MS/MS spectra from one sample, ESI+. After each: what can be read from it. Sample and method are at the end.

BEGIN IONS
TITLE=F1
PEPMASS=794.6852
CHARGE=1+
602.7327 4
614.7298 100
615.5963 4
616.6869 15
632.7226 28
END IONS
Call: Composition C48H92NO7+; not identified further. This scan alone may not settle the call. Much of the strong signal is not assigned to this ion. Retention 24.4 min.

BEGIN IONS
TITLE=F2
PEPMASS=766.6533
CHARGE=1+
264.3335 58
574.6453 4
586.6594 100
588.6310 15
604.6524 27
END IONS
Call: Composition C46H88NO7+; not identified further. This scan alone may not settle the call. Retention 23.5 min.

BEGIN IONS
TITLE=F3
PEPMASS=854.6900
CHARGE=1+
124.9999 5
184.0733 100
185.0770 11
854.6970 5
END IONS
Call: Probably PC O-42:4, C50H94NO7P, as [M+H]+. The selected precursor is its M+2 isotope peak. Confidence 0.75. Retention 24.0 min.

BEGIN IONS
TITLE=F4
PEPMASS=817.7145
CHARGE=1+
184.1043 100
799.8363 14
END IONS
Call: Composition C47H98N2O6P+; not identified further. This scan alone may not settle the call. Much of the strong signal is not assigned to this ion. Retention 24.6 min.

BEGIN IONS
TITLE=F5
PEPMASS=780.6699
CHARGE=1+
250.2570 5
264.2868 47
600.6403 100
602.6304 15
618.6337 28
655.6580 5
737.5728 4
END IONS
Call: Composition C47H90NO7+; not identified further. This scan alone may not settle the call. Retention 24.0 min.

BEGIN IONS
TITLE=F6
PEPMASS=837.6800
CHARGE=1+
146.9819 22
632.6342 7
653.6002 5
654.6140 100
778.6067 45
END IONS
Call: Neutral losses: C3H9N to 778.6067. Probably SM 42:1;O2, C47H95N2O6P, as [M+Na]+. Confidence 0.82. Retention 23.6 min.

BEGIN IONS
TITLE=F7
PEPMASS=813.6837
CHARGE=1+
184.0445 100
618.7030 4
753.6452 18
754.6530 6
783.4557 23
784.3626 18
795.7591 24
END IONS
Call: Ion formula probably C47H94N2O6P+. This scan alone may not settle the call. Retention 23.8 min.

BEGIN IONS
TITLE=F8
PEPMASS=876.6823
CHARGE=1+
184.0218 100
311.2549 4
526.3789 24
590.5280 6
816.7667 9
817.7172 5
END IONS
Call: Ion formula probably C52H95NO7P+. This scan alone may not settle the call. Retention 23.8 min.

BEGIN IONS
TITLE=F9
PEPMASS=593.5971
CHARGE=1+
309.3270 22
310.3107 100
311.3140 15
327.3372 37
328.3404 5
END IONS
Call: Peaks explained: 327.3372 C20H43N2O+, 310.3107 C20H40NO+, 309.3270 C20H41N2+. Likely CCCCCCCCCCCCCCCCCC(=O)NCCNC(=O)CCCCCCCCCCCCCCCCC or a close isomer (C38H76N2O2, [M+H]+). Confidence 0.75. Retention 23.9 min.
Ranked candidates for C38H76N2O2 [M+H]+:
- CCCCCCCCCCCCCCCCCC(=O)NCCNC(=O)CCCCCCCCCCCCCCCCC, p=0.75
- none of these, p=0.25

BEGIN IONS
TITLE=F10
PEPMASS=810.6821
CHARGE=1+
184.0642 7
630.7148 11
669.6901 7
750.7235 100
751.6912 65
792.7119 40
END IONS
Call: Ion formula probably C48H92NO8+. This scan alone may not settle the call. Much of the strong signal is not assigned to this ion. Retention 23.6 min.

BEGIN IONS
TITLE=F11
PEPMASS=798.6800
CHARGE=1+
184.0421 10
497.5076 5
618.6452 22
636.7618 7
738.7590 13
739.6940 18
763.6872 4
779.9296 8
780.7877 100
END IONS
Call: Composition C47H92NO8+; not identified further. This scan alone may not settle the call. Retention 24.1 min.

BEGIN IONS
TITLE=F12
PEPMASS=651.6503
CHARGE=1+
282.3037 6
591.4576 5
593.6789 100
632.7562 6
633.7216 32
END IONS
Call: Likely inorganic or metal-containing ion. Confidence 0.80. Retention 24.0 min.

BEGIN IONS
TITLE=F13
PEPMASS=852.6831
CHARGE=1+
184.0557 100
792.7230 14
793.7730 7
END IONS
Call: Ion formula probably C50H95NO7P+. This scan alone may not settle the call. Much of the strong signal is not assigned to this ion. Retention 24.0 min.

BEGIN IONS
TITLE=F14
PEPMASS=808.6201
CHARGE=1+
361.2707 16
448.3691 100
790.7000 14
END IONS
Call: Composition C47H87NO7P+; not identified further. This scan alone may not settle the call. Confidence 0.97. Retention 24.1 min.

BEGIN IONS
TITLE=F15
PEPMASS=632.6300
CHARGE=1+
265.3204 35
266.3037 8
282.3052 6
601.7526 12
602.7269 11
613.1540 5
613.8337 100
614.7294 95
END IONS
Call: Composition C42H82NO2+; not identified further. This scan alone may not settle the call. Much of the strong signal is not assigned to this ion. Retention 24.5 min.

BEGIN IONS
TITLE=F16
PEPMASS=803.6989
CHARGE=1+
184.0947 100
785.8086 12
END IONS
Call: Composition C46H96N2O6P+; not identified further. This scan alone may not settle the call. Retention 24.2 min.

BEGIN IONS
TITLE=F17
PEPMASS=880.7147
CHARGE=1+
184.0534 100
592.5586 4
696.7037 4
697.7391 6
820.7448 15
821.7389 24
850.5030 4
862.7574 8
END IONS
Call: Ion formula probably C52H99NO7P+. This scan alone may not settle the call. Retention 24.3 min.

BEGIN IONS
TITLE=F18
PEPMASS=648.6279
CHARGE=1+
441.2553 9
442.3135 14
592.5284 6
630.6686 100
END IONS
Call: Composition C42H82NO3+; not identified further. This scan alone may not settle the call. Retention 24.6 min.

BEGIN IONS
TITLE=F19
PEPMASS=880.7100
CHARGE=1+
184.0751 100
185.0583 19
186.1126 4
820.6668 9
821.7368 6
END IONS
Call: Probably PC O-44:4, C52H98NO7P, as [M+H]+. This scan alone may not settle the call. Confidence 0.75. Retention 23.9 min.

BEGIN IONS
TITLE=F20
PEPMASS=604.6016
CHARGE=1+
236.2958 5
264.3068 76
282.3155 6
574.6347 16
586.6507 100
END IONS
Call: Composition C40H78NO2+; not identified further. This scan alone may not settle the call. Much of the strong signal is not assigned to this ion. Retention 24.5 min.

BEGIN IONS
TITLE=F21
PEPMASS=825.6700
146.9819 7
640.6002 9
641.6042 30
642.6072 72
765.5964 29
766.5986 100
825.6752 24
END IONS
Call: Neutral losses: C3H9N to 766.5986. A weak lead: SM 41:1;O2, C46H93N2O6P, [M+Na]+. The selected precursor is its M+2 isotope peak. Confidence 0.59. Retention 23.8 min.

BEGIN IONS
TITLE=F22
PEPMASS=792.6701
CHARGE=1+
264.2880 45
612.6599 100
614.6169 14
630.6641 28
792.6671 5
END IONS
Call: Composition C48H90NO7+; not identified further. This scan alone may not settle the call. Retention 23.5 min.

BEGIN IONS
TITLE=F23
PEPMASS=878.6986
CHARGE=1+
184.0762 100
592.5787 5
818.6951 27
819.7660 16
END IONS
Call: Ion C52H97NO7P+, likely [M+H]+ of C52H96NO7P; structure open. Confidence 0.81. Retention 24.0 min.

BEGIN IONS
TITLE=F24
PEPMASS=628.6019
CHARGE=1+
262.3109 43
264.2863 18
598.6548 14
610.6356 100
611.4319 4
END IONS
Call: Composition C42H78NO2+; not identified further. This scan alone may not settle the call. Much of the strong signal is not assigned to this ion. Retention 23.7 min.

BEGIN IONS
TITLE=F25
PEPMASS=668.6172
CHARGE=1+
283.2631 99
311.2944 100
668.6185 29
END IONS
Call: Fragment formulas: 311.2944 C20H39O2+, 283.2631 C18H35O2+. Ion formula probably C41H82NO5+. Retention 23.8 min.

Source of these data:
Species: Homo sapiens
Mass spectrometer: LTQ Velos ETD
Method: LC-MS/MS lipidomics, positive mode
Material: blood plasma
Project: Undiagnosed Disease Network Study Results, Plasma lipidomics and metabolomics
